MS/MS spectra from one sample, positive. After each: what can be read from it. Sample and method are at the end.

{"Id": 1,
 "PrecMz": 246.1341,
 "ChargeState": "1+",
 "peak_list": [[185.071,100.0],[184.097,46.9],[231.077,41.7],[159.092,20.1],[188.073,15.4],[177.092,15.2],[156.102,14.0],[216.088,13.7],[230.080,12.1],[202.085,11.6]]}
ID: Low-mass fragments fit 159.092 C10H11N2+, 156.102 C8H14NO2+. Often a marker: 159.092 (tryptophan immonium); isomers are possible. RT 8.4 min.

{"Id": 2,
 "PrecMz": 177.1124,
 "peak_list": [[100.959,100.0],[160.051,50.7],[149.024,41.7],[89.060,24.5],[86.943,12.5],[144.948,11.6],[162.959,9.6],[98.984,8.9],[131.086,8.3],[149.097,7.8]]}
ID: Tentative composition C8H17O4+. The call may need more than this one scan. Some main peaks are unassigned, so the spectrum may be mixed. RT 8.4 min.

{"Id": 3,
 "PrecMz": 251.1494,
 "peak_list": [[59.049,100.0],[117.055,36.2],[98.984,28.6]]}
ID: Ion C11H23O6+, likely [M+H]+ of C11H22O6; structure open. RT 8.4 min.
Peak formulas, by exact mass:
  59.049 = C3H7O+ (loss of C8H16O5)
  117.055 = C5H9O3+ (loss of C6H14O3)

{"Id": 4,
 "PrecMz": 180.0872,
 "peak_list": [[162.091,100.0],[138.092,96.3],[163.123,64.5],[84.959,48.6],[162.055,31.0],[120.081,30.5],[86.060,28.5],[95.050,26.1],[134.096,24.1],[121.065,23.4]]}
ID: Low-mass fragments fit 86.060 C4H8NO+. RT 8.4 min.

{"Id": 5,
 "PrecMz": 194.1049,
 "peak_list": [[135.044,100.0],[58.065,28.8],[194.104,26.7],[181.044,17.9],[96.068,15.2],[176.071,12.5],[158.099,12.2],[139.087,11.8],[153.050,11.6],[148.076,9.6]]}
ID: Tentative composition C8H12N5O+. A better scan would help confirm this. RT 8.5 min.

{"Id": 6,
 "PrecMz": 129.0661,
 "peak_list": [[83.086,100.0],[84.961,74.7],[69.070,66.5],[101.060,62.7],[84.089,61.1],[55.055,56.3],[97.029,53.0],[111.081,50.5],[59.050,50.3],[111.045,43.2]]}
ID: The ion is C5H9N2O2+. RT 8.5 min.

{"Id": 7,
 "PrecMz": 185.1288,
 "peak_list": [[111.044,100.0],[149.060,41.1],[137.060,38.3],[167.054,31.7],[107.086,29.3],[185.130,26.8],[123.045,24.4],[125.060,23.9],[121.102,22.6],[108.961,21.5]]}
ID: Tentative composition C9H17N2O2+. RT 8.5 min.
Peak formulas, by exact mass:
  107.086 = C8H11+ (loss of CH6N2O2)
  111.044 = C6H7O2+ (loss of C3H10N2)
  125.060 = C7H9O2+ (loss of C2H8N2)
  185.130 = C9H17N2O2+ (precursor)

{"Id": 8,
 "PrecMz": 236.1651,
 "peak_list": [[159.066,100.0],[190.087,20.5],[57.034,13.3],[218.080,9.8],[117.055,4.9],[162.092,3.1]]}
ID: Low-mass fragments fit 57.034 C3H5O+. RT 8.5 min.

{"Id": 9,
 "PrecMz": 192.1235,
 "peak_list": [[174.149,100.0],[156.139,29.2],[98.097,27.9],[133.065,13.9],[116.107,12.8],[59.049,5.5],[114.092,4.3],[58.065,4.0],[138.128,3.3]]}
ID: Tentative composition C8H18NO4+. The call may need more than this one scan. RT 8.5 min.

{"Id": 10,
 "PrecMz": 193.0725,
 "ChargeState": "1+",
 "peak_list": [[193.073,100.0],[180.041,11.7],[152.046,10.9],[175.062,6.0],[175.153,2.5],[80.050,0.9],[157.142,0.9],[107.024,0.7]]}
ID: The ion is C8H9N4O2+. RT 8.5 min.
Peak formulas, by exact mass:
  80.050 = C5H6N+ (loss of C3H3N3O2)
  107.024 = C5H3N2O+ (loss of C3H6N2O)
  152.046 = C6H6N3O2+ (loss of C2H3N)
  175.062 = C8H7N4O+ (loss of H2O)
  193.073 = C8H9N4O2+ (precursor)

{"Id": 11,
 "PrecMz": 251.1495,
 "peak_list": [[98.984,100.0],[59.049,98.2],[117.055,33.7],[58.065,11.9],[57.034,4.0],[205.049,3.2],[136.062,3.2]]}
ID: Ion C11H23O6+, likely [M+H]+ of C11H22O6; structure open. RT 8.5 min.
Peak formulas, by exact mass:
  59.049 = C3H7O+ (loss of C8H16O5)
  117.055 = C5H9O3+ (loss of C6H14O3)

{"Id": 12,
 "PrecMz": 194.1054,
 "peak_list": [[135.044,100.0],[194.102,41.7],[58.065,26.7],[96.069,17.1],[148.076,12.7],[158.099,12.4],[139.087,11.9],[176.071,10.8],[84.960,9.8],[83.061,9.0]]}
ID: Low-mass fragments fit 139.087 C7H11N2O+, 83.061 C4H7N2+, 58.065 C3H8N+. RT 8.5 min.

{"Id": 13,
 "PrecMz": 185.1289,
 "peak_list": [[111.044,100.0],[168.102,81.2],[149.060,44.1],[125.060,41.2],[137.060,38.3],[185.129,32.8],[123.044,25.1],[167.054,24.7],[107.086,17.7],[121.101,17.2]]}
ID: Tentative composition C9H17N2O2+. RT 8.5 min.
Peak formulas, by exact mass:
  107.086 = C8H11+ (loss of CH6N2O2)
  111.044 = C6H7O2+ (loss of C3H10N2)
  125.060 = C7H9O2+ (loss of C2H8N2)
  168.102 = C9H14NO2+ (loss of NH3)
  185.129 = C9H17N2O2+ (precursor)

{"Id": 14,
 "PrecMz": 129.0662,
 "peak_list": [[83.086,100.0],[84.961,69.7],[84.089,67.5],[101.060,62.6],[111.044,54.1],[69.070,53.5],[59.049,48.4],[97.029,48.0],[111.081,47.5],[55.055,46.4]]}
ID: The ion is C5H9N2O2+. RT 8.5 min.

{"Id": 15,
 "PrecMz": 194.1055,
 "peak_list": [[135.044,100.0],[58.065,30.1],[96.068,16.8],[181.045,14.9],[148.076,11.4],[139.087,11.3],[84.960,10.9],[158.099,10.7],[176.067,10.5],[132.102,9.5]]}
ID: Low-mass fragments fit 148.076 C9H10NO+, 139.087 C7H11N2O+, 58.065 C3H8N+. RT 8.6 min.

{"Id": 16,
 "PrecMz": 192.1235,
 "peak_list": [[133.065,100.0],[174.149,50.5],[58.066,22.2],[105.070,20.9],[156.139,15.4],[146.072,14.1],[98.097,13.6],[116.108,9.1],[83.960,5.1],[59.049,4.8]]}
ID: Tentative composition C8H18NO4+. The call may need more than this one scan. RT 8.6 min.

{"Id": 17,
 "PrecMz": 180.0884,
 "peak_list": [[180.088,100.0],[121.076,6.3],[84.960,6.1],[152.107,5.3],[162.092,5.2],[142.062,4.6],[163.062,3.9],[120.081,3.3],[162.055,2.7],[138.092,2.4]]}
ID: Tentative composition C7H10N5O+. RT 8.6 min.

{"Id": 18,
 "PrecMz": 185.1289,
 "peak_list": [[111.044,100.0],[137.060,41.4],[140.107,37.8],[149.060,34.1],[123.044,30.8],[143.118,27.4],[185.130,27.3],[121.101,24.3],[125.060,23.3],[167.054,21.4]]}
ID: Tentative composition C9H17N2O2+. RT 8.6 min.
Peak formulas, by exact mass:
  111.044 = C6H7O2+ (loss of C3H10N2)
  125.060 = C7H9O2+ (loss of C2H8N2)
  140.107 = C8H14NO+ (loss of CH3NO)
  143.118 = C7H15N2O+ (loss of C2H2O)
  185.130 = C9H17N2O2+ (precursor)

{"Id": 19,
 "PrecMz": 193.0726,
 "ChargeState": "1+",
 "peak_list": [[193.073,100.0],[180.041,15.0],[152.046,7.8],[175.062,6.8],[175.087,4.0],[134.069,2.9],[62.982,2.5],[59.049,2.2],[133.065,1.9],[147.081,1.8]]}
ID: Tentative composition C8H9N4O2+. RT 8.6 min.

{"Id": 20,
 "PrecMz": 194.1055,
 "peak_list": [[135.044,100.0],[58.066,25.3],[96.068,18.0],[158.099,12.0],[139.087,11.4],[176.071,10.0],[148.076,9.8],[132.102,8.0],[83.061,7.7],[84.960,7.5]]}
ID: Low-mass fragments fit 139.087 C7H11N2O+, 83.061 C4H7N2+, 58.066 C3H8N+. RT 8.6 min.

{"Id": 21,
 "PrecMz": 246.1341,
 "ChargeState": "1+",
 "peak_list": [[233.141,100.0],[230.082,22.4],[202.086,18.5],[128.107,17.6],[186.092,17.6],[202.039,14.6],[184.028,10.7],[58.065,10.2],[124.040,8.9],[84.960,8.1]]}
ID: Low-mass fragments fit 128.107 C7H14NO+, 58.065 C3H8N+. RT 8.6 min.

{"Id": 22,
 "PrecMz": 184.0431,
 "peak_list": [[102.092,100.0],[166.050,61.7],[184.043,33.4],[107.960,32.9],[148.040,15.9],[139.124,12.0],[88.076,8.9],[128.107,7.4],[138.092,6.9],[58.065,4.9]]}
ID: Not annotated. RT 8.6 min.

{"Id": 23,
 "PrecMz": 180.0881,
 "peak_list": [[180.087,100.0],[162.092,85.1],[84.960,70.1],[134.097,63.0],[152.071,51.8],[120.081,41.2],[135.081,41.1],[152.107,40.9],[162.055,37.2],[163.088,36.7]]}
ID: Low-mass fragments fit 152.071 C8H10NO2+, 134.097 C9H12N+, 120.081 C8H10N+. Often a marker: 120.081 (phenylalanine immonium); isomers are possible. RT 8.6 min.

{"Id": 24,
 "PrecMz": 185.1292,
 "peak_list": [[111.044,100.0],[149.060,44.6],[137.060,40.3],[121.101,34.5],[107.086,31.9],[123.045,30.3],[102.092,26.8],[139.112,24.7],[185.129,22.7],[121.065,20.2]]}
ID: Tentative composition C9H17N2O2+. RT 8.6 min.
Peak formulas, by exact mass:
  102.092 = C5H12NO+ (loss of C4H5NO)
  107.086 = C8H11+ (loss of CH6N2O2)
  111.044 = C6H7O2+ (loss of C3H10N2)
  121.065 = C8H9O+ (loss of CH8N2O)
  185.129 = C9H17N2O2+ (precursor)

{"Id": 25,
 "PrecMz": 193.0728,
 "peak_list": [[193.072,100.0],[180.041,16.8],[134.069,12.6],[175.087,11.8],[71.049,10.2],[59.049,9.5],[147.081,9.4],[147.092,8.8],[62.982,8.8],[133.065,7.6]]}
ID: Tentative composition C8H9N4O2+. A better scan would help confirm this. RT 8.7 min.

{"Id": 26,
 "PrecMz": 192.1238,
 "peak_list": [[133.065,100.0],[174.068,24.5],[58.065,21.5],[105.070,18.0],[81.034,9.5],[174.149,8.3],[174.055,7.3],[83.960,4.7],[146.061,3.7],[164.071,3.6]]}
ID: Tentative composition C8H18NO4+. The call may need more than this one scan. RT 8.7 min.

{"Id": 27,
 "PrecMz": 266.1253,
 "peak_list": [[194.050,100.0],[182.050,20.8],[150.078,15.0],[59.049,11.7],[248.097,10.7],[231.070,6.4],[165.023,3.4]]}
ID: The ion is C11H16N5O3+. A better scan would help confirm this. Some main peaks are unassigned, so the spectrum may be mixed. RT 8.7 min.

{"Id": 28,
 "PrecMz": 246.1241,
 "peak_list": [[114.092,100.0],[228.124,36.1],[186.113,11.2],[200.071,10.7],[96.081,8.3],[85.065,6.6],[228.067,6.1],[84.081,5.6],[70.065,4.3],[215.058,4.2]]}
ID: Low-mass fragments fit 114.092 C6H12NO+, 96.081 C6H10N+, 85.065 C5H9O+, 84.081 C5H10N+. RT 8.7 min.

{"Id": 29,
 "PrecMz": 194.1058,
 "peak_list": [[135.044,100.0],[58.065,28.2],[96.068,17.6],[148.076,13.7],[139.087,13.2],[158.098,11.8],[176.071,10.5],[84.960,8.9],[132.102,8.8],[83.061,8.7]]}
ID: Low-mass fragments fit 148.076 C9H10NO+, 139.087 C7H11N2O+, 83.061 C4H7N2+, 58.065 C3H8N+. RT 8.7 min.

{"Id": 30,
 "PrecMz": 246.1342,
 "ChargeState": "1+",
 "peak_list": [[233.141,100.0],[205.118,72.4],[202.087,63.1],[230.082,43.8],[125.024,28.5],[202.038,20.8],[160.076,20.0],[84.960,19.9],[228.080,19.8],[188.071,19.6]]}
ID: Unassigned. RT 8.7 min.

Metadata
Mass spectrometer: Q Exactive
Preparation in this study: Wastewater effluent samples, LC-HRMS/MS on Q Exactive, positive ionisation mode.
Material: wastewater effluent
Method: positive mode LC-MS/MS Q Exactive
Data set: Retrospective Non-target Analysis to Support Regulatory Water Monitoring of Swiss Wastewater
Tags: wastewater, wastewater effluent
